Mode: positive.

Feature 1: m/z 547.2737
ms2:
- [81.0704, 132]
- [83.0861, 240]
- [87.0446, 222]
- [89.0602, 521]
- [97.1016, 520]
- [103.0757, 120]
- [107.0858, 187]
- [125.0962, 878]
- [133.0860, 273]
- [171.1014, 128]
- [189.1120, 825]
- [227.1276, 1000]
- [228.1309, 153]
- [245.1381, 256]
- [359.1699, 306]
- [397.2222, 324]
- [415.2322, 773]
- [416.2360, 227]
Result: Losses from the precursor: C5H8O4 to 415.2322. Formula candidates: C26H43O12+, score 0.70; C30H43O7S+, score 0.11. The first would be C26H42O12 as [M+H]+. Under C26H43O12+: fragments: 415.2322 C21H35O8+, 397.2222 C21H33O7+, 359.1699 C17H27O8+, 245.1381 C12H21O5+, 227.1276 C12H19O4+, 189.1120 C9H17O4+, 171.1014 C9H15O3+, 125.0962 C8H13O+, 107.0858 C8H11+, 103.0757 C5H11O2+, 97.1016 C7H13+, 89.0602 C4H9O2+, 87.0446 C4H7O2+, 83.0861 C6H11+, 81.0704 C6H9+. tR 261 s.

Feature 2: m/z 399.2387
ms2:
- [81.0705, 273, "C6H9+"]
- [83.0861, 304, "C6H11+"]
- [93.0703, 155, "C7H9+"]
- [95.0860, 190, "C7H11+"]
- [97.1016, 686, "C7H13+"]
- [107.0859, 249, "C8H11+"]
- [109.1015, 1000, "C8H13+"]
- [111.0807, 132, "C7H11O+"]
- [119.0858, 129, "C9H11+"]
- [125.0963, 839, "C8H13O+"]
- [135.0804, 112, "C9H11O+"]
- [171.1015, 123, "C9H15O3+"]
- [173.1173, 219, "C9H17O3+"]
- [186.1489, 124]
- [189.1120, 635, "C9H17O4+"]
- [227.1275, 528, "C12H19O4+"]
- [254.2476, 149]
- [399.2380, 729, "C21H35O7+ (precursor)"]
Result: C21H35O7+; most likely C21H34O7 as [M+H]+. No structure assigned. Estimated probability 0.72. tR 262 s.

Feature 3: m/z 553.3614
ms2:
- [87.0445, 94, "C4H7O2+"]
- [89.0602, 506, "C4H9O2+"]
- [117.0548, 151, "C5H9O3+"]
- [133.0859, 176]
- [135.0652, 266, "C5H11O4+"]
- [135.0806, 188, "C9H11O+"]
- [137.1324, 268, "C10H17+"]
- [154.1589, 168, "C10H20N+"]
- [180.1381, 184, "C11H18NO+"]
- [197.1648, 1000, "C11H21N2O+"]
- [198.1680, 137]
- [313.2119, 154, "C16H29N2O4+"]
- [331.2225, 134, "C16H31N2O5+"]
- [339.1913, 76]
- [376.2956, 197]
- [419.3014, 573]
- [420.3045, 172]
- [553.3601, 646, "C26H54N2O8P+ (precursor)"]
Result: Ion formula probably C26H54N2O8P+. Another ion of the same compound would help confirm this. Estimated probability 0.67. tR 262 s.

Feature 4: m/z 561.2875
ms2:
- [83.0861, 335, "C6H11+"]
- [89.0602, 214, "C4H9O2+"]
- [97.1016, 273, "C7H13+"]
- [111.0807, 196, "C7H11O+"]
- [125.0962, 424, "C8H13O+"]
- [139.0753, 163, "C8H11O2+"]
- [143.0702, 320, "C7H11O3+"]
- [175.0964, 337, "C8H15O4+"]
- [189.1120, 462, "C9H17O4+"]
- [199.0963, 303, "C10H15O4+"]
- [213.1119, 781, "C11H17O4+"]
- [227.1275, 1000, "C12H19O4+"]
- [228.1310, 163]
- [373.1851, 248, "C18H29O8+"]
- [383.2057, 161, "C20H31O7+"]
- [387.2007, 237, "C19H31O8+"]
- [401.2169, 219, "C20H33O8+"]
- [525.2688, 181, "C27H41O10+"]
Result: Ion formula probably C27H45O12+. tR 265 s.

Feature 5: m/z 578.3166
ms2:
- [83.0860, 140, "C6H11+"]
- [89.0602, 164, "C4H9O2+"]
- [97.1015, 192, "C7H13+"]
- [125.0961, 328, "C8H13O+"]
- [143.0702, 141, "C7H11O3+"]
- [175.0964, 149, "C8H15O4+"]
- [189.1119, 361, "C9H17O4+"]
- [199.0962, 156, "C10H15O4+"]
- [213.1118, 419, "C11H17O4+"]
- [227.1275, 1000, "C12H19O4+"]
- [228.1309, 141]
- [245.1379, 156, "C12H21O5+"]
- [373.1852, 265, "C18H29O8+"]
- [387.2007, 138, "C19H31O8+"]
- [397.2217, 178, "C21H33O7+"]
- [401.2164, 141, "C20H33O8+"]
- [415.2321, 155, "C21H35O8+"]
- [525.2687, 138, "C27H41O10+"]
Result: Ion formula probably C27H48NO12+. tR 266 s.

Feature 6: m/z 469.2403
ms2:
- [81.0704, 38, "C6H9+"]
- [83.0860, 33, "C6H11+"]
- [87.0453, 28]
- [89.0602, 97, "C4H9O2+"]
- [93.0703, 35, "C7H9+"]
- [95.0860, 45, "C7H11+"]
- [97.1015, 38, "C7H13+"]
- [107.0858, 38, "C8H11+"]
- [109.1016, 31, "C8H13+"]
- [121.1013, 26, "C9H13+"]
- [125.0962, 65, "C8H13O+"]
- [133.0859, 48]
- [135.1166, 28, "C10H15+"]
- [163.1119, 42, "C11H15O+"]
- [189.1145, 29]
- [227.1275, 119, "C12H19O4+"]
- [453.2570, 30]
- [469.2401, 1000, "C22H38NaO9+ (precursor)"]
Result: C22H38NaO9+; most likely C22H38O9 as [M+Na]+. No structure assigned. Another ion of the same compound would help confirm this. Estimated probability 0.72. tR 270 s.

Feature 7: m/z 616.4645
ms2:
- [87.0445, 97, "C4H7O2+"]
- [89.0602, 390, "C4H9O2+"]
- [97.1016, 121, "C7H13+"]
- [115.0756, 137, "C6H11O2+"]
- [117.0912, 1000, "C6H13O2+"]
- [118.0946, 76]
- [125.0962, 211, "C8H13O+"]
- [133.0859, 233]
- [139.0753, 159, "C8H11O2+"]
- [167.0702, 103, "C9H11O3+"]
- [175.1328, 434, "C9H19O3+"]
- [177.1122, 74]
- [189.1120, 178, "C9H17O4+"]
- [227.1275, 357, "C12H19O4+"]
- [233.1745, 155, "C12H25O4+"]
- [245.1377, 71, "C12H21O5+"]
- [411.1996, 86]
- [415.2315, 88]
Result: [M+NH4]+ of C30H62O11; a weak lead is PPG (10), CC(O)COC(C)COC(C)COC(C)COC(C)COC(C)COC(C)COC(C)COC(C)COC(C)CO or something close to it. Estimated probability 0.50. tR 270 s.
Candidates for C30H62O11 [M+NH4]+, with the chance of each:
- PPG (10), CC(O)COC(C)COC(C)COC(C)COC(C)COC(C)COC(C)COC(C)COC(C)COC(C)CO: 0.18
- none of these: 0.82

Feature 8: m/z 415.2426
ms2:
- [81.0704, 385, "C6H9+"]
- [83.0861, 623, "C6H11+"]
- [95.0860, 270, "C7H11+"]
- [97.1016, 678, "C7H13+"]
- [98.9846, 512, "H4O4P+"]
- [101.0965, 483, "C6H13O+"]
- [107.0858, 310, "C8H11+"]
- [125.0962, 921, "C8H13O+"]
- [143.0104, 917, "C2H8O5P+"]
- [189.1120, 642, "C9H17O4+"]
- [199.0729, 1000, "C6H16O5P+"]
- [227.1273, 461, "C12H19O4+"]
- [243.0991, 788, "C8H20O6P+"]
- [294.2785, 316]
- [297.1455, 456, "C12H26O6P+"]
- [299.1625, 300, "C12H28O6P+"]
- [312.2894, 615]
- [415.2443, 433, "C18H40O8P+ (precursor)"]
Result: Tentatively bis(2-butoxyethyl) 2-(3-hydroxybutoxy)ethyl phosphate, CCCCOCCOP(=O)(OCCOCCCC)OCCOCCC(C)O (C18H39O8P, [M+H]+). Class: Organic phosphoric acids and derivatives. Estimated probability 0.53. tR 270 s.
Candidates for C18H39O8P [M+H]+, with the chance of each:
- bis(2-butoxyethyl) 2-(3-hydroxybutoxy)ethyl phosphate, CCCCOCCOP(=O)(OCCOCCCC)OCCOCCC(C)O: 0.53
- bis(2-butoxyethyl) 2-(4-hydroxybutoxy)ethyl phosphate, CCCCOCCOP(=O)(OCCOCCCC)OCCOCCCCO: 0.10
- bis(2-butoxyethyl) 2-(1-hydroxybutoxy)ethyl phosphate, CCCCOCCOP(=O)(OCCOCCCC)OCCOC(O)CCC: 0.05
- bis(2-butoxyethyl) 2-(2-hydroxybutoxy)ethyl phosphate, CCCCOCCOP(=O)(OCCOCCCC)OCCOCC(O)CC (in silico): 0.04
- none of these: 0.28

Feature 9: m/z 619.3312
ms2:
- [83.0861, 224, "C6H11+"]
- [89.0602, 396, "C4H9O2+"]
- [95.0860, 253, "C7H11+"]
- [97.1016, 380, "C7H13+"]
- [125.0962, 586, "C8H13O+"]
- [133.0860, 202]
- [171.1016, 147, "C9H15O3+"]
- [175.0965, 140, "C8H15O4+"]
- [189.1120, 667, "C9H17O4+"]
- [213.1118, 192, "C11H17O4+"]
- [227.1276, 1000, "C12H19O4+"]
- [245.1379, 138, "C12H21O5+"]
- [385.2218, 142, "C20H33O7+"]
- [397.2215, 137, "C21H33O7+"]
- [413.2162, 194, "C21H33O8+"]
- [415.2325, 152, "C21H35O8+"]
- [431.2276, 218, "C21H35O9+"]
- [555.3167, 154, "C29H47O10+"]
Result: C30H51O13+; most likely C30H50O13 as [M+H]+. No structure assigned. Estimated probability 0.80. tR 273 s.

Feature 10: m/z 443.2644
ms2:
- [81.0705, 254, "C6H9+"]
- [83.0861, 283, "C6H11+"]
- [93.0703, 220, "C7H9+"]
- [97.1016, 646, "C7H13+"]
- [107.0859, 411, "C8H11+"]
- [125.0962, 754, "C8H13O+"]
- [135.1168, 743, "C10H15+"]
- [153.1274, 440, "C10H17O+"]
- [189.1121, 535, "C9H17O4+"]
- [217.1432, 521, "C11H21O4+"]
- [227.1275, 388, "C12H19O4+"]
- [255.1588, 344, "C14H23O4+"]
- [320.2943, 228]
- [321.2979, 1000]
- [322.3022, 258]
- [340.3205, 335]
- [425.2532, 227, "C23H37O7+"]
- [443.2628, 772, "C23H39O8+ (precursor)"]
Result: The ion is C23H39O8+. May be an in-source fragment. Estimated probability 0.93. tR 273 s.

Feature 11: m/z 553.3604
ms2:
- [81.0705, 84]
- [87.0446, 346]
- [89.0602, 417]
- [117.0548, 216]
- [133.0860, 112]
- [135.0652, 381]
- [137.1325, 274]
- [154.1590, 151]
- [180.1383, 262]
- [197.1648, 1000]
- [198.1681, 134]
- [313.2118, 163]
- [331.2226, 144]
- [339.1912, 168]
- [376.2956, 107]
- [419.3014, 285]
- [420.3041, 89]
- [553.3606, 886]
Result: By mass alone: 154.1590 C10H20N+, 137.1325 C10H17+, 117.0548 C5H9O3+, 89.0602 C4H9O2+, 87.0446 C4H7O2+, 81.0705 C6H9+. Possible markers: 89.0602 (polyethylene glycol unit). Formula candidates: C28H49N4O7+, score 0.14; C26H54N2O8P+, score 0.09. tR 274 s.

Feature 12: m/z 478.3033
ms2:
- [81.0704, 113, "C6H9+"]
- [83.0861, 402, "C6H11+"]
- [89.0602, 327, "C4H9O2+"]
- [101.0601, 336, "C5H9O2+"]
- [107.0859, 116, "C8H11+"]
- [111.0444, 588, "C6H7O2+"]
- [125.0963, 208, "C8H13O+"]
- [129.0548, 607, "C6H9O3+"]
- [133.0860, 145]
- [147.0652, 389, "C6H11O4+"]
- [189.1146, 118, "C12H15NO+•"]
- [211.1327, 309, "C12H19O3+"]
- [215.1274, 313, "C11H19O4+"]
- [227.1272, 214, "C12H19O4+"]
- [229.1433, 325, "C12H21O4+"]
- [255.1589, 183, "C14H23O4+"]
- [443.2639, 1000, "C23H39O8+"]
- [444.2673, 381]
Result: C23H44NO9+; most likely C23H40O9 as [M+NH4]+. No structure assigned. This scan alone may not settle the call. Estimated probability 0.85. tR 275 s.

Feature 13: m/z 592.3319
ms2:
- [83.0861, 166, "C6H11+"]
- [97.1016, 196, "C7H13+"]
- [125.0962, 324, "C8H13O+"]
- [143.0702, 132, "C7H11O3+"]
- [175.0964, 149, "C8H15O4+"]
- [189.1120, 336, "C9H17O4+"]
- [199.0963, 157, "C10H15O4+"]
- [213.1120, 364, "C11H17O4+"]
- [227.1276, 1000, "C12H19O4+"]
- [228.1310, 147]
- [369.1904, 171, "C19H29O7+"]
- [383.2061, 133, "C20H31O7+"]
- [387.2008, 354, "C19H31O8+"]
- [397.2216, 117, "C21H33O7+"]
- [401.2165, 177, "C20H33O8+"]
- [415.2321, 159, "C21H35O8+"]
- [539.2844, 191, "C28H43O10+"]
- [557.2947, 163, "C28H45O11+"]
Result: Ion formula probably C28H50NO12+. tR 275 s.

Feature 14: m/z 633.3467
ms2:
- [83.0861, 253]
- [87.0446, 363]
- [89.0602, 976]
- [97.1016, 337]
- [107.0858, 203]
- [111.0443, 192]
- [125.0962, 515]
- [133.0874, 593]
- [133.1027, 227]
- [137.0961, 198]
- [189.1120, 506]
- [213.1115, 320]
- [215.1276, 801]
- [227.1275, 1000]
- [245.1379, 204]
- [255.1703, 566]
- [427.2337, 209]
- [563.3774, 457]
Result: By mass alone: 111.0443 C6H7O2+, 107.0858 C8H11+, 97.1016 C7H13+, 89.0602 C4H9O2+, 87.0446 C4H7O2+, 83.0861 C6H11+. Possible markers: 89.0602 (polyethylene glycol unit). tR 275 s.

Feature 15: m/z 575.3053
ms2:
- [83.0861, 180, "C6H11+"]
- [97.1016, 249, "C7H13+"]
- [125.0962, 407, "C8H13O+"]
- [143.0703, 182, "C7H11O3+"]
- [153.0909, 135, "C9H13O2+"]
- [175.0964, 152, "C8H15O4+"]
- [189.1120, 413, "C9H17O4+"]
- [199.0963, 161, "C10H15O4+"]
- [213.1119, 299, "C11H17O4+"]
- [227.1276, 1000, "C12H19O4+"]
- [228.1310, 144]
- [245.1380, 122, "C12H21O5+"]
- [369.1904, 157, "C19H29O7+"]
- [387.2010, 326, "C19H31O8+"]
- [397.2221, 119, "C21H33O7+"]
- [401.2167, 123, "C20H33O8+"]
- [415.2323, 142, "C21H35O8+"]
- [539.2847, 147, "C28H43O10+"]
Result: Ion formula probably C28H47O12+. tR 276 s.

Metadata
Source given for the study: environmental samples
MS platform: Q Exactive
Study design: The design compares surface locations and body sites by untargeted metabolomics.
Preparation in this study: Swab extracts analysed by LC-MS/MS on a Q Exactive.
Material: car surface swab
Dataset: MS Human habitat Group 3
